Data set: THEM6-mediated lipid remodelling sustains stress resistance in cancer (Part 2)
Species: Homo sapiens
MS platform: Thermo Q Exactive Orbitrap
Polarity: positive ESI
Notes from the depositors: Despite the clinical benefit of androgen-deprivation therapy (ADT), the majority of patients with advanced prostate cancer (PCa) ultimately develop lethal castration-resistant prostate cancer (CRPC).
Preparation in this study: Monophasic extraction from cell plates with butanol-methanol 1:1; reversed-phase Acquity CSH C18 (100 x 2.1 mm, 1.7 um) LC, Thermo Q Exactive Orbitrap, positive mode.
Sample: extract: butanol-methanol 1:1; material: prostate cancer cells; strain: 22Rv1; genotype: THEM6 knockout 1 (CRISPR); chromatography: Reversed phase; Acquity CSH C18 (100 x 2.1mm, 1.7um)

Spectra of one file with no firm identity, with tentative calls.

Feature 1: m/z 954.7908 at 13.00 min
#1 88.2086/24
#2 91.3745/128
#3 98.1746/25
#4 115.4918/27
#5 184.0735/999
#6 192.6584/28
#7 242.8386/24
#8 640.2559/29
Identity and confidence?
Ion C56H109NO8P+, likely [M+H]+ of C56H108NO8P; structure open.
Peak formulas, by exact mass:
  184.0735 = C5H15NO4P+

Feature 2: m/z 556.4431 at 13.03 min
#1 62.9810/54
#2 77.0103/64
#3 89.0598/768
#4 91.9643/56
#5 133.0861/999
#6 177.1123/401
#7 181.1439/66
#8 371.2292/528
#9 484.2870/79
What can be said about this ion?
Likely Octaethylene glycol monododecyl ether, CCCCCCCCCCCCOCCOCCOCCOCCOCCOCCOCCOCCO or a close isomer (C28H58O9, [M+NH4]+).
Peak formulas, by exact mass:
  89.0598 = C4H9O2+
  133.0861 = C6H13O3+
  177.1123 = C8H17O4+
  371.2292 = C16H35O9+
Possible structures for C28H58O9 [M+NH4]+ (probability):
  Octaethylene glycol monododecyl ether, CCCCCCCCCCCCOCCOCCOCCOCCOCCOCCOCCOCCO 0.75
  other 0.25

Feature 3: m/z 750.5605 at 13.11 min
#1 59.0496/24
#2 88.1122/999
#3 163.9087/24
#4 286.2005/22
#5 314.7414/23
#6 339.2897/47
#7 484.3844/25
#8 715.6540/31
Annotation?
Formula candidates: C47H77NO4P+ 0.09. Fragments with one fitting formula: 88.1122 C5H14N+.

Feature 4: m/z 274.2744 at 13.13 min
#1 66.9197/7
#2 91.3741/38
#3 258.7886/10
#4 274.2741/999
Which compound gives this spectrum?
Composition C16H36NO2+; not identified further. This scan alone may not settle the call.

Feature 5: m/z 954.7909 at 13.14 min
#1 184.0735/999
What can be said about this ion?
Ion C56H109NO8P+, likely [M+H]+ of C56H108NO8P; structure open. This scan alone may not settle the call.
Peak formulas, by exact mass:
  184.0735 = C5H15NO4P+

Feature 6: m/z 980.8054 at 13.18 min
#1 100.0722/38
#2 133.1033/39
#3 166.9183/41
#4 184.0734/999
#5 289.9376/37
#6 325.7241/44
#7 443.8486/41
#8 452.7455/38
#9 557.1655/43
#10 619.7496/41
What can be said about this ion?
Likely the lipid PC 50:3 (C58H110NO8P, [M+H]+).
Peak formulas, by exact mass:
  184.0734 = C5H15NO4P+

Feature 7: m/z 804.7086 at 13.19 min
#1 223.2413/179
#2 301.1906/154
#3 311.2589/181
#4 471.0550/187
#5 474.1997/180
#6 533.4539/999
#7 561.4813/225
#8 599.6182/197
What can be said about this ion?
Ion formula probably C50H94NO6+.

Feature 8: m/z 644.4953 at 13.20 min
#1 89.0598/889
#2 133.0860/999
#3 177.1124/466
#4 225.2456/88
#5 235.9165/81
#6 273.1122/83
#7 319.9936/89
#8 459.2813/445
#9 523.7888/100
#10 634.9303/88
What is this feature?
Ion C32H70NO11+, likely [M+NH4]+ of C32H66O11; structure open.
Peak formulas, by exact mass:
  89.0598 = C4H9O2+
  133.0860 = C6H13O3+
  177.1124 = C8H17O4+
  459.2813 = C20H43O11+
Possible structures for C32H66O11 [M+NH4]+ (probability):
  CCCCCCCCCCCCOCCOCCOCCOCCOCCOCCOCCOCCOCCOCCO 0.37
  CC(C)CC(C)CC(CC(C)C)OCCOCCOCCOCCOCCOCCOCCOCCOCCOCCO 0.06
  CCCCCCCCCCC(C)OCCOCCOCCOCCOCCOCCOCCOCCOCCOCCO (in silico) 0.04
  other 0.53

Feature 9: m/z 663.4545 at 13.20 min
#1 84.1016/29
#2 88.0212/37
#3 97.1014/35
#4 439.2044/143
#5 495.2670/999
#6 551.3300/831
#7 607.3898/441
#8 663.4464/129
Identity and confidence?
[M+H]+ of C42H63O4P, probably Tris(2,4-di-tert-butylphenyl)phosphate, CC(C)(C)c1ccc(OP(=O)(Oc2ccc(C(C)(C)C)cc2C(C)(C)C)Oc2ccc(C(C)(C)C)cc2C(C)(C)C)c(C(C)(C)C)c1. Class: Organic phosphoric acids and derivatives.
Peak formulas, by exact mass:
  439.2044 = C26H32O4P+
  495.2670 = C30H40O4P+
  551.3300 = C34H48O4P+
  607.3898 = C38H56O4P+
  663.4464 = precursor
Possible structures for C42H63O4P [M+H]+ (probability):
  Tris(2,4-di-tert-butylphenyl)phosphate, CC(C)(C)c1ccc(OP(=O)(Oc2ccc(C(C)(C)C)cc2C(C)(C)C)Oc2ccc(C(C)(C)C)cc2C(C)(C)C)c(C(C)(C)C)c1 0.80
  tris(3,5-ditert-butylphenyl) phosphate, CC(C)(C)c1cc(OP(=O)(Oc2cc(C(C)(C)C)cc(C(C)(C)C)c2)Oc2cc(C(C)(C)C)cc(C(C)(C)C)c2)cc(C(C)(C)C)c1 0.04
  other 0.16

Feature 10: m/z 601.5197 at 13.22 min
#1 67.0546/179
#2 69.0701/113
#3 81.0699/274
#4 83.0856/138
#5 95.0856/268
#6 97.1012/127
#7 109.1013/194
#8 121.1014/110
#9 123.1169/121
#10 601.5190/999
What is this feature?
Ion formula probably C39H69O4+.
Peak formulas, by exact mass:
  67.0546 = C5H7+
  69.0701 = C5H9+
  81.0699 = C6H9+
  83.0856 = C6H11+
  95.0856 = C7H11+
  97.1012 = C7H13+
  109.1013 = C8H13+
  121.1014 = C9H13+
  123.1169 = C9H15+
  601.5190 = precursor

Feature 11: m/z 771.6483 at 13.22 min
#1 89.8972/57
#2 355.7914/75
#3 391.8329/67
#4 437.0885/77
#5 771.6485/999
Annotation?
Composition C47H88NaO6+; not identified further. This ion alone may not settle the call.

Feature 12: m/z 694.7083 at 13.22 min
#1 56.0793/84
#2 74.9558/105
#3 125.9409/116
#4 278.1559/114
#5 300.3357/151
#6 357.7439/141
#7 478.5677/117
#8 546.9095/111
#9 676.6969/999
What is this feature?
Likely the lipid Cer 45:0;O2 (C45H91NO3, [M+H]+).
Peak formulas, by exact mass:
  676.6969 = C45H90NO2+

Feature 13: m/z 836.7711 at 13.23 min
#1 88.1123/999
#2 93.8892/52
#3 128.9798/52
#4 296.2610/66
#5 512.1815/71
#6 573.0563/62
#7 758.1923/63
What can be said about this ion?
Ion formula probably C52H102NO6+.

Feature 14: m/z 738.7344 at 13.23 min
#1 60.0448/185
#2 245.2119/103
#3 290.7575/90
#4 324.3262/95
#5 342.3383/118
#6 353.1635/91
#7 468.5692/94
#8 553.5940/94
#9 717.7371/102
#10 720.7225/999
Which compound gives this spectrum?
Likely the lipid Cer 47:0;O3 (C47H95NO4, [M+H]+).
Peak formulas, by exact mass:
  60.0448 = C2H6NO+
  245.2119 = C14H29O3+
  324.3262 = C21H42NO+
  342.3383 = C21H44NO2+
  553.5940 = C37H77O2+
  720.7225 = C47H94NO3+

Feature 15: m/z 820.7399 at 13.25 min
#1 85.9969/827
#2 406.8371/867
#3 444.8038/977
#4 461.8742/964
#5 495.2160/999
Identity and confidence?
Ion formula probably C51H98NO6+. Some main peaks are unassigned, so the spectrum may be mixed.
